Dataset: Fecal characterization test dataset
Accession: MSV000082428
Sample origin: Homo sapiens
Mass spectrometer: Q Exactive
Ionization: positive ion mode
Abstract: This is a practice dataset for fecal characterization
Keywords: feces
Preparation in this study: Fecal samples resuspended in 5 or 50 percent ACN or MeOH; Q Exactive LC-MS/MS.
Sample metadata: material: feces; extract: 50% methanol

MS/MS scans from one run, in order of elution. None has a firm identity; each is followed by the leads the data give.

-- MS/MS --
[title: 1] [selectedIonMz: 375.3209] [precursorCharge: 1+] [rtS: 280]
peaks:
1) 69.070 Th / 0.088 <C5H9+>
2) 70.065 Th / 0.139 <C4H8N+>
3) 81.070 Th / 0.154 <C6H9+>
4) 86.096 Th / 1.000 <C5H12N+>
5) 95.085 Th / 0.145 <C7H11+>
6) 105.070 Th / 0.151 <C8H9+>
7) 107.085 Th / 0.101 <C8H11+>
8) 109.101 Th / 0.091 <C8H13+>
9) 119.085 Th / 0.087 <C9H11+>
10) 131.085 Th / 0.080 <C10H11+>
11) 133.101 Th / 0.133 <C10H13+>
12) 134.104 Th / 0.088
13) 135.117 Th / 0.092 <C10H15+>
14) 145.101 Th / 0.095 <C11H13+>
15) 146.104 Th / 0.080
16) 147.117 Th / 0.096 <C11H15+>
17) 148.120 Th / 0.086
18) 159.117 Th / 0.245 <C12H15+>
19) 160.120 Th / 0.226
20) 161.133 Th / 0.087 <C12H17+>
21) 162.136 Th / 0.116
22) 200.151 Th / 0.080
23) 234.149 Th / 0.372
24) 310.274 Th / 0.173 <C19H36NO2+>
25) 338.255 Th / 0.128
26) 356.266 Th / 0.558
27) 357.269 Th / 0.206
28) 357.312 Th / 0.120 <C20H41N2O3+>
Result: Ion formula C20H43N2O4+; adduct and structure open. A better scan would help confirm this. (p = 0.91)

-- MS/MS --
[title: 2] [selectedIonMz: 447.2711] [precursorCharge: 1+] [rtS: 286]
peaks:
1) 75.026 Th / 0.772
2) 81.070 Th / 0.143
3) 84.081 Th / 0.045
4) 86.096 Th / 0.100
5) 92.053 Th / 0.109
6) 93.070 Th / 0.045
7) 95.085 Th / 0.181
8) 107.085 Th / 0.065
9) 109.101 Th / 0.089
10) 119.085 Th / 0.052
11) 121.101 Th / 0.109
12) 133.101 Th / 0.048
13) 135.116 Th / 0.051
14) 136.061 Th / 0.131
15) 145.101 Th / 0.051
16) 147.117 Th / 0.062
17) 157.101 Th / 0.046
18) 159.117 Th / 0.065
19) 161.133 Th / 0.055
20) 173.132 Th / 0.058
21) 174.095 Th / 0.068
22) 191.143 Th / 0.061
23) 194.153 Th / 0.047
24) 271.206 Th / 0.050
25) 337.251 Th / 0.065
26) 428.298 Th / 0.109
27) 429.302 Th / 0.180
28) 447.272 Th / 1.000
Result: By mass alone: 173.132 C13H17+, 161.133 C12H17+, 159.117 C12H15+, 157.101 C12H13+, 147.117 C11H15+, 145.101 C11H13+, 135.116 C10H15+, 133.101 C10H13+, 121.101 C9H13+, 119.085 C9H11+, 109.101 C8H13+, 107.085 C8H11+, 95.085 C7H11+, 93.070 C7H9+, 86.096 C5H12N+, 84.081 C5H10N+, 81.070 C6H9+.

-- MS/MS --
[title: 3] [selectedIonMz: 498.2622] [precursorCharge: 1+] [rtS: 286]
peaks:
1) 67.919 Th / 0.056
2) 79.054 Th / 0.068 <C6H7+>
3) 84.080 Th / 0.058 <C5H10N+>
4) 86.096 Th / 0.086 <C5H12N+>
5) 91.054 Th / 0.078 <C7H7+>
6) 93.070 Th / 0.071 <C7H9+>
7) 95.086 Th / 0.169 <C7H11+>
8) 113.060 Th / 0.064 <C6H9O2+>
9) 124.043 Th / 0.121 <C3H10NO2S+>
10) 136.062 Th / 0.259
11) 145.100 Th / 0.111 <C11H13+>
12) 147.116 Th / 0.092 <C11H15+>
13) 205.004 Th / 0.071
14) 211.134 Th / 0.094
15) 233.180 Th / 0.078
16) 255.211 Th / 0.085 <C19H27+>
17) 290.232 Th / 0.080 <C15H32NO4+>
18) 328.984 Th / 0.087
19) 498.264 Th / 1.000 <precursor>
Result: Likely formula C27H41NO4S ([M+Na]+, ion C27H41NNaO4S+). This ion alone may not settle the call. (p = 0.82)

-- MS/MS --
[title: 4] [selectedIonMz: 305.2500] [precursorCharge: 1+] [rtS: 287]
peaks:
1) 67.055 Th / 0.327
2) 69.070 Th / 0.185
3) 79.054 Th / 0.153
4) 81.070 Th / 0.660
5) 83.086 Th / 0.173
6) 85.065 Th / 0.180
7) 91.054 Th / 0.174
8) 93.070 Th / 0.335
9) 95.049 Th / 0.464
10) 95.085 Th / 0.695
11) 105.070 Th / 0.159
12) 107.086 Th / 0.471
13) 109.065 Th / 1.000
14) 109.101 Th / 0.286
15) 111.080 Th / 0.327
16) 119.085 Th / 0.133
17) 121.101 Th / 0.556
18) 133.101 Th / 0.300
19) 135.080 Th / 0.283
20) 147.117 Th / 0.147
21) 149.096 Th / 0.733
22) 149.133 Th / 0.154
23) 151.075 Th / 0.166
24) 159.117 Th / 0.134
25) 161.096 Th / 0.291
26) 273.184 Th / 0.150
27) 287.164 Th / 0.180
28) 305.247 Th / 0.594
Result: By mass alone: 105.070 C8H9+, 95.085 C7H11+, 95.049 C6H7O+, 93.070 C7H9+, 91.054 C7H7+, 85.065 C5H9O+, 83.086 C6H11+, 81.070 C6H9+, 79.054 C6H7+, 69.070 C5H9+, 67.055 C5H7+. Often a marker: 91.054 (benzyl or tropylium); isomers are possible. Ranked ion formulas (unconfirmed): C17H37O2S+, score 0.14.

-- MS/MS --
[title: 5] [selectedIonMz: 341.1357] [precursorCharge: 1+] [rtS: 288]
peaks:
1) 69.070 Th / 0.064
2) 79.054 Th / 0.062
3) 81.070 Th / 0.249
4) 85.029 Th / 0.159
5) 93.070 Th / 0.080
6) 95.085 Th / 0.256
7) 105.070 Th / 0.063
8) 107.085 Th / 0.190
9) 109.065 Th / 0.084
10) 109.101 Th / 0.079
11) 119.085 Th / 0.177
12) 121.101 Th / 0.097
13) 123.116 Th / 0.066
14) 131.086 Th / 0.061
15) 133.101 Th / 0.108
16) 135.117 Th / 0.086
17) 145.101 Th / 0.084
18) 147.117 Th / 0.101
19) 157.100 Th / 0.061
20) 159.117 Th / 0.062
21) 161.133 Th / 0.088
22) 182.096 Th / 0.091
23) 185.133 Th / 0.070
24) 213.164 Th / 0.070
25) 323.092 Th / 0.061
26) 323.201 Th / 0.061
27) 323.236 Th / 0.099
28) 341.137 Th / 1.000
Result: By mass alone: 161.133 C12H17+, 159.117 C12H15+, 157.100 C12H13+, 147.117 C11H15+, 145.101 C11H13+, 135.117 C10H15+, 133.101 C10H13+, 131.086 C10H11+, 121.101 C9H13+, 119.085 C9H11+, 109.101 C8H13+, 109.065 C7H9O+, 107.085 C8H11+, 105.070 C8H9+, 95.085 C7H11+, 93.070 C7H9+, 85.029 C4H5O2+, 81.070 C6H9+, 79.054 C6H7+, 69.070 C5H9+.

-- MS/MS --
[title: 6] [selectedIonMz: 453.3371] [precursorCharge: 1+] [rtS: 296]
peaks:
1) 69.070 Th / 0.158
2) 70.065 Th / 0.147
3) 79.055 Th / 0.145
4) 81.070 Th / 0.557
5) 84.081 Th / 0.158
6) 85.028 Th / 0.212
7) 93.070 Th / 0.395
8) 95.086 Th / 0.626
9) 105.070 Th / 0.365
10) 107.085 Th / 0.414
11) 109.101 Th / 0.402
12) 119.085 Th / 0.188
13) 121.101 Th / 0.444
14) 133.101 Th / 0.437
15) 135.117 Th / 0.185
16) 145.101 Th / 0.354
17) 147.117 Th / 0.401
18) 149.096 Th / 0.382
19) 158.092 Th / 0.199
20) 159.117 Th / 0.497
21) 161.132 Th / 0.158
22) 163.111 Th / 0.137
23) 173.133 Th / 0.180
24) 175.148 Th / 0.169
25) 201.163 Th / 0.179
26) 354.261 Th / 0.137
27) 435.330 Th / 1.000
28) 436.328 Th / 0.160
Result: By mass alone: 173.133 C13H17+, 159.117 C12H15+, 158.092 C6H12N3O2+, 149.096 C10H13O+, 147.117 C11H15+, 145.101 C11H13+, 135.117 C10H15+, 133.101 C10H13+, 121.101 C9H13+, 119.085 C9H11+, 109.101 C8H13+, 107.085 C8H11+, 105.070 C8H9+, 95.086 C7H11+, 93.070 C7H9+, 85.028 C4H5O2+, 84.081 C5H10N+, 81.070 C6H9+, 79.055 C6H7+, 70.065 C4H8N+, 69.070 C5H9+. Often a marker: 84.081 (lysine or pipecolate immonium); isomers are possible.

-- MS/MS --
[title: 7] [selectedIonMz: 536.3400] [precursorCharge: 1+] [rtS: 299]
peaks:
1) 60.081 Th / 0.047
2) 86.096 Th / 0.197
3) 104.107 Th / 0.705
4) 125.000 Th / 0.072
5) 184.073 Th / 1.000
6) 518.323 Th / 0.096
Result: By mass alone: 104.107 C5H14NO+, 86.096 C5H12N+. Often a marker: 104.107 (choline); isomers are possible.

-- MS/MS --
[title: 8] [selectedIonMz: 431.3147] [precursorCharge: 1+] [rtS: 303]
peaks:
1) 67.055 Th / 0.100 <C5H7+>
2) 69.070 Th / 0.188 <C5H9+>
3) 81.070 Th / 0.205 <C6H9+>
4) 85.028 Th / 0.105 <C4H5O2+>
5) 93.070 Th / 0.199 <C7H9+>
6) 95.086 Th / 0.321 <C7H11+>
7) 105.070 Th / 0.106 <C8H9+>
8) 107.085 Th / 0.275 <C8H11+>
9) 109.101 Th / 0.234 <C8H13+>
10) 119.086 Th / 0.093 <C9H11+>
11) 121.101 Th / 0.220 <C9H13+>
12) 131.085 Th / 0.090 <C10H11+>
13) 132.011 Th / 0.249
14) 135.117 Th / 0.112 <C10H15+>
15) 145.101 Th / 0.205 <C11H13+>
16) 147.117 Th / 0.096 <C11H15+>
17) 159.117 Th / 0.099 <C12H15+>
18) 161.132 Th / 0.203 <C12H17+>
19) 171.117 Th / 0.098 <C13H15+>
20) 187.078 Th / 0.094
21) 199.148 Th / 0.117 <C15H19+>
22) 213.164 Th / 0.099 <C16H21+>
23) 230.121 Th / 0.583
24) 231.125 Th / 0.218
25) 316.157 Th / 0.221
26) 353.200 Th / 0.116
27) 385.227 Th / 0.093
28) 413.304 Th / 1.000 <C27H41O3+>
Result: [M+H-2H2O]+ of C27H46O6; probably CC(CCCC(CO)C(=O)O)C1CCC2C3C(O)CC4CC(O)CCC4(C)C3CC(O)C12C or a near isomer. (p = 0.85).
Structure candidates for C27H46O6 [M+H-2H2O]+, most likely first: CC(CCCC(CO)C(=O)O)C1CCC2C3C(O)CC4CC(O)CCC4(C)C3CC(O)C12C 0.26 | CC(CCC(O)C(C)C(=O)O)C1CCC2C3C(O)CC4CC(O)CCC4(C)C3CC(O)C12C 0.07 | CC(CC(O)CC(C)C1CCC2C3C(O)CC4CC(O)CCC4(C)C3CC(O)C12C)C(=O)O 0.04 | other 0.63

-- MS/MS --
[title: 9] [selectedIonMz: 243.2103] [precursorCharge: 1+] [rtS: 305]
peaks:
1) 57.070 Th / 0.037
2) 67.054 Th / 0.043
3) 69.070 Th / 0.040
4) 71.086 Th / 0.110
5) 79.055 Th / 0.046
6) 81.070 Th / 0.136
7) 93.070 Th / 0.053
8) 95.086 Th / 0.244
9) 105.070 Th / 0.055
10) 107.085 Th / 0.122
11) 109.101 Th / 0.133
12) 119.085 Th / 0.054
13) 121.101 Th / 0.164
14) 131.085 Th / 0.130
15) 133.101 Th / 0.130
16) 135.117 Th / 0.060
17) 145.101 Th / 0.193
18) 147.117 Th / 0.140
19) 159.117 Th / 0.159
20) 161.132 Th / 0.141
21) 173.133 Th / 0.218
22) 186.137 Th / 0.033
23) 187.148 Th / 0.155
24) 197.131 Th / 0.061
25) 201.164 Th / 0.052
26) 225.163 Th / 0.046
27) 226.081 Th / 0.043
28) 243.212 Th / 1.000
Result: Mass differences fit C3H6 to 201.164, C4H8 to 187.148. Ranked ion formulas (unconfirmed): C18H27+, score 0.89. Under C18H27+: main product ions: 201.164 C15H21+, 187.148 C14H19+, 173.133 C13H17+, 161.132 C12H17+, 159.117 C12H15+, 147.117 C11H15+, 145.101 C11H13+, 135.117 C10H15+, 133.101 C10H13+, 131.085 C10H11+, 121.101 C9H13+, 119.085 C9H11+, 109.101 C8H13+, 107.085 C8H11+, 105.070 C8H9+, 95.086 C7H11+, 93.070 C7H9+, 81.070 C6H9+, 79.055 C6H7+, 71.086 C5H11+, 69.070 C5H9+, 67.054 C5H7+, 57.070 C4H9+.

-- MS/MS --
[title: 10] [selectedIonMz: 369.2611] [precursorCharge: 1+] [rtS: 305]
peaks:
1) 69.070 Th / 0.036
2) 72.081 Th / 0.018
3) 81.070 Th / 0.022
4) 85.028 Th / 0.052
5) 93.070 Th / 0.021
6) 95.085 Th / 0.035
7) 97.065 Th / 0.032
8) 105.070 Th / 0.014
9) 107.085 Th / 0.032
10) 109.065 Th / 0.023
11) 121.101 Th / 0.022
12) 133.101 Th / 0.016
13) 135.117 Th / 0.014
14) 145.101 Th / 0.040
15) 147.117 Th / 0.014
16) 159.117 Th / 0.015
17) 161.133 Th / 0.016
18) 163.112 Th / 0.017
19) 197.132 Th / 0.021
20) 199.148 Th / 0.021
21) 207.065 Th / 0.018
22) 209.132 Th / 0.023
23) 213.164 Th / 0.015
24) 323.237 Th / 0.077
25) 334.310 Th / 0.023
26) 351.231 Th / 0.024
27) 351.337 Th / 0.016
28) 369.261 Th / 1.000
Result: By mass alone: 163.112 C11H15O+, 159.117 C12H15+, 147.117 C11H15+, 145.101 C11H13+, 135.117 C10H15+, 133.101 C10H13+, 121.101 C9H13+, 109.065 C7H9O+, 107.085 C8H11+, 105.070 C8H9+, 97.065 C6H9O+, 95.085 C7H11+, 93.070 C7H9+, 85.028 C4H5O2+, 81.070 C6H9+, 72.081 C4H10N+, 69.070 C5H9+.

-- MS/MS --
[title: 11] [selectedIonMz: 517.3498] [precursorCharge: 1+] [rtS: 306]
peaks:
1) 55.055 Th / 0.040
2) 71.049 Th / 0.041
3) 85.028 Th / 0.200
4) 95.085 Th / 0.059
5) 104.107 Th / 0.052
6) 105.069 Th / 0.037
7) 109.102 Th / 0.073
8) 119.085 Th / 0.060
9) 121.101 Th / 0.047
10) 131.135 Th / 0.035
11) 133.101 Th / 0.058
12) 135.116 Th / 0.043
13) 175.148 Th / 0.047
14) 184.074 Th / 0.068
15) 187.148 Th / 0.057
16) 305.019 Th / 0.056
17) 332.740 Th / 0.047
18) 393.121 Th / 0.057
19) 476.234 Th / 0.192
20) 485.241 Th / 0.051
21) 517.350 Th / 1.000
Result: By mass alone: 133.101 C10H13+, 121.101 C9H13+, 119.085 C9H11+, 109.102 C8H13+, 105.069 C8H9+, 104.107 C5H14NO+, 95.085 C7H11+, 85.028 C4H5O2+, 71.049 C4H7O+, 55.055 C4H7+. Often a marker: 104.107 (choline); isomers are possible.

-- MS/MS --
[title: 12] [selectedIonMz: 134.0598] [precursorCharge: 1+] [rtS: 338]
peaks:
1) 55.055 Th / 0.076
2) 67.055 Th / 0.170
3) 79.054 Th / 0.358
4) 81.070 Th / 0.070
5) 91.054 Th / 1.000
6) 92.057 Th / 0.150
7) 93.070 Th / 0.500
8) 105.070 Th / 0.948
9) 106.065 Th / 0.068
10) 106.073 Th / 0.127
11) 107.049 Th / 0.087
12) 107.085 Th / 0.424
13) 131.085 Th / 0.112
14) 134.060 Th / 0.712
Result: Ion formula C8H8NO+; adduct and structure open.

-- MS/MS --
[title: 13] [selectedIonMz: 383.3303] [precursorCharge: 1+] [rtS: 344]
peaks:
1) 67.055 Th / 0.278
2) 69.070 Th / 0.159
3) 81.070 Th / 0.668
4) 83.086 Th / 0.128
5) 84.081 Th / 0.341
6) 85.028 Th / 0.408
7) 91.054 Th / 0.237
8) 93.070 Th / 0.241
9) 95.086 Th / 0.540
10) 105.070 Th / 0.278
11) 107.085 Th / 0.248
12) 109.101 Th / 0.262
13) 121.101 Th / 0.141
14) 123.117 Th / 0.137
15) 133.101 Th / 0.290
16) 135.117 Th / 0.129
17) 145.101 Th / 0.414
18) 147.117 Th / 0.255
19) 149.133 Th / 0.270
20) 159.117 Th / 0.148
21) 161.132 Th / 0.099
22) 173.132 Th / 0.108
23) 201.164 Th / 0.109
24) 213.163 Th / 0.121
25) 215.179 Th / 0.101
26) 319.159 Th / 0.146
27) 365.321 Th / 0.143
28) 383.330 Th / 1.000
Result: Mass differences fit H2O to 365.321. By mass alone: 173.132 C13H17+, 161.132 C12H17+, 159.117 C12H15+, 149.133 C11H17+, 147.117 C11H15+, 145.101 C11H13+, 135.117 C10H15+, 133.101 C10H13+, 123.117 C9H15+, 121.101 C9H13+, 109.101 C8H13+, 107.085 C8H11+, 105.070 C8H9+, 95.086 C7H11+, 93.070 C7H9+, 91.054 C7H7+, 85.028 C4H5O2+, 84.081 C5H10N+, 83.086 C6H11+, 81.070 C6H9+, 69.070 C5H9+, 67.055 C5H7+. Often a marker: 91.054 (benzyl or tropylium), 84.081 (lysine or pipecolate immonium); isomers are possible.

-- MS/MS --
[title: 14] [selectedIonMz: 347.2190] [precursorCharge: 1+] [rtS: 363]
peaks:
1) 59.009 Th / 0.021
2) 69.070 Th / 0.027 <C5H9+>
3) 74.025 Th / 0.023
4) 93.070 Th / 0.027 <C7H9+>
5) 95.086 Th / 0.025 <C7H11+>
6) 123.044 Th / 0.124 <C7H7O2+>
7) 172.025 Th / 0.023
8) 210.909 Th / 0.020
9) 347.219 Th / 1.000 <precursor>
Result: Likely formula C19H32O4 ([M+Na]+, ion C19H32NaO4+). (p = 0.70).
Structure candidates for C19H32O4 [M+Na]+, most likely first: Protolichesterinic acid, C=C1C(=O)OC(CCCCCCCCCCCCC)C1C(=O)O 0.15 | bis(3-methylbutyl) 3-methylcyclohex-4-ene-1,2-dicarboxylate, CC(C)CCOC(=O)C1CC=CC(C)C1C(=O)OCCC(C)C 0.04 | 4-hydroxy-6-(14-hydroxytetradecyl)-pyran-2-one, O=c1cc(O)cc(CCCCCCCCCCCCCCO)o1 0.03 | other 0.78

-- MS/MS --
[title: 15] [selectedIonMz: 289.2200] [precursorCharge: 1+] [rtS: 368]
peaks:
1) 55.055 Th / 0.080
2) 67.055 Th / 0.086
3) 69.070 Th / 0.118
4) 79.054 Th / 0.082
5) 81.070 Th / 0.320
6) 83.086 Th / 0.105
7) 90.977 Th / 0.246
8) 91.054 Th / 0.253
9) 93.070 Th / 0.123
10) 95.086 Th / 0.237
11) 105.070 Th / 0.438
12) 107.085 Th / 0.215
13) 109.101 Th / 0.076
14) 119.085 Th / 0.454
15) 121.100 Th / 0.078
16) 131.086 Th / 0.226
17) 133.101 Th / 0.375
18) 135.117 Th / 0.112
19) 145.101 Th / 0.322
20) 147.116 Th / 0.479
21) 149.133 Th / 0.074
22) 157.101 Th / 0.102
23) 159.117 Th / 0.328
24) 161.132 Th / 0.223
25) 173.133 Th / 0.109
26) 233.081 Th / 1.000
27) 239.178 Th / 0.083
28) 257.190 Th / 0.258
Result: By mass alone: 83.086 C6H11+, 81.070 C6H9+, 79.054 C6H7+, 69.070 C5H9+, 67.055 C5H7+, 55.055 C4H7+.
